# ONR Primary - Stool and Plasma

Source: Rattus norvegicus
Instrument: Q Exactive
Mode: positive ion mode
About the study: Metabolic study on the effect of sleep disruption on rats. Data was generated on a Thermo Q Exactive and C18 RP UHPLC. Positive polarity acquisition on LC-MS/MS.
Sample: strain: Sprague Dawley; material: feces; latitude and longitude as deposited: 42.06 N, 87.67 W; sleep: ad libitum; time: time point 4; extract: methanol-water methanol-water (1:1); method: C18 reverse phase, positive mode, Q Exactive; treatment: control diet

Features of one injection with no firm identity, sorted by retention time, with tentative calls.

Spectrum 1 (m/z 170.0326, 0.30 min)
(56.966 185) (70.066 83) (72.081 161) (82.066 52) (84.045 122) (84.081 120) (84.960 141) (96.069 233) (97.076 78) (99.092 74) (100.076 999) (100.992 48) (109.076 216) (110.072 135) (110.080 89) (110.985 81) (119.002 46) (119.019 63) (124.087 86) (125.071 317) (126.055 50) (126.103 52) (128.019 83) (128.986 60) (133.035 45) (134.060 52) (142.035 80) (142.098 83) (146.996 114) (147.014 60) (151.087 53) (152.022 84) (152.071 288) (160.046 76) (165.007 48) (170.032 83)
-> Best ion formula, uncertain: C4H9KN3O2+. Another ion of the same compound would help confirm this. Some main peaks are unassigned, so the spectrum may be mixed.

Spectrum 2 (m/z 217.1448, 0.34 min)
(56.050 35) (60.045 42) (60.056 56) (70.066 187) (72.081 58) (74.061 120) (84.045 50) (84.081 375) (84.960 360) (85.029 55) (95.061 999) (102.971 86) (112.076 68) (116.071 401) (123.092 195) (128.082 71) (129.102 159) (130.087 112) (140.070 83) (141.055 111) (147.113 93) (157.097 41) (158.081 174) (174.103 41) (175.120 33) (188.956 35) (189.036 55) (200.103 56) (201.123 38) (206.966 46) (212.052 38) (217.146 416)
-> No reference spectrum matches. No formula scored well. Fragments with one fitting formula: 123.092 C7H11N2+, 95.061 C5H7N2+, 85.029 C4H5O2+, 84.081 C5H10N+, 72.081 C4H10N+, 70.066 C4H8N+. Commonly read as 84.081 (lysine or pipecolate immonium), 70.066 (proline immonium), though other structures fit.

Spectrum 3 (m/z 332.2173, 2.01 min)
(51.897 39) (54.922 45) (57.086 52) (72.081 158) [C4H10N+] (74.061 61) [C3H8NO+] (86.097 68) [C5H12N+] (101.071 117) [C4H9N2O+] (128.107 103) [C7H14NO+] (129.103 65) [C6H13N2O+] (164.184 47) (167.996 49) (173.129 999) [C8H17N2O2+] (201.123 212) [C9H17N2O3+] (222.243 54) (249.867 51)
-> Likely formula C15H29N3O5 ([M+H]+, ion C15H30N3O5+). Class: Carboxylic acids and derivatives. Confidence 0.99.
Possible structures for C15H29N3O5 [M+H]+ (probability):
- 0.21 Thr-Val-Leu, CC(C)CC(NC(=O)C(NC(=O)C(N)C(C)O)C(C)C)C(=O)O
- 0.09 Thr-Val-Ile, CCC(C)C(NC(=O)C(NC(=O)C(N)C(C)O)C(C)C)C(=O)O
- 0.70 other

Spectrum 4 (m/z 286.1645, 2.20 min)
(55.042 31) (68.050 107) [C4H6N+] (70.066 68) [C4H8N+] (72.081 128) [C4H10N+] (84.081 34) (86.097 106) [C5H12N+] (95.856 40) (114.055 999) [C5H8NO2+] (143.066 38) (159.076 44) (171.187 35)
-> Best ion formula, uncertain: C14H24NO5+. The call may need more than this one scan. Confidence 0.59.

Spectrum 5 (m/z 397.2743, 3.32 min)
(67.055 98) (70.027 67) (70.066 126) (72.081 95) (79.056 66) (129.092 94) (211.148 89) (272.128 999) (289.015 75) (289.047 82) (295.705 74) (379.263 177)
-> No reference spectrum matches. No formula scored well. Fragments with one fitting formula: 129.092 C7H13O2+, 72.081 C4H10N+, 70.066 C4H8N+, 67.055 C5H7+.

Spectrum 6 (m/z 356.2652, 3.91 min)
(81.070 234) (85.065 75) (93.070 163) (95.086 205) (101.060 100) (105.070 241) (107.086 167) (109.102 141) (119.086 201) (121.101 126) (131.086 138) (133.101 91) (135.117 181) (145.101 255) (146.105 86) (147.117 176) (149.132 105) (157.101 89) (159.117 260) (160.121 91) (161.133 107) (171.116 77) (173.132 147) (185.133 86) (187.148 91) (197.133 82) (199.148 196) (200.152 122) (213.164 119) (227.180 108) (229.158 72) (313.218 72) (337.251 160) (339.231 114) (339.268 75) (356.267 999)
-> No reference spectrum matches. No formula scored well. Fragments with one fitting formula: 173.132 C13H17+, 159.117 C12H15+, 147.117 C11H15+, 145.101 C11H13+, 135.117 C10H15+, 133.101 C10H13+, 131.086 C10H11+, 121.101 C9H13+, 119.086 C9H11+, 109.102 C8H13+, 107.086 C8H11+, 105.070 C8H9+, 101.060 C5H9O2+, 95.086 C7H11+, 93.070 C7H9+, 85.065 C5H9O+, 81.070 C6H9+.

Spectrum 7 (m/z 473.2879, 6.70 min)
(89.921 67) (95.086 77) [C7H11+] (152.032 139) (170.197 58) (473.289 999) [C28H41O6+ (precursor)]
-> Best ion formula, uncertain: C28H41O6+. This scan alone may not settle the call. Confidence 0.61.
Possible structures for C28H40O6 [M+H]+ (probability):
- 0.07 CCC(C)C(=O)C(C)C1=CC(=O)C2=C(OC3(C)CCC4OC(C)(C)C(O)CCC4(C)C3C2)C1=O
- 0.06 Cochlioquinone b, CCC(C)C(=O)C(C)C1=CC(=O)C2=C(OC3(C)CCC4OC(C(C)(C)O)CCC4(C)C3C2)C1=O
- 0.87 other
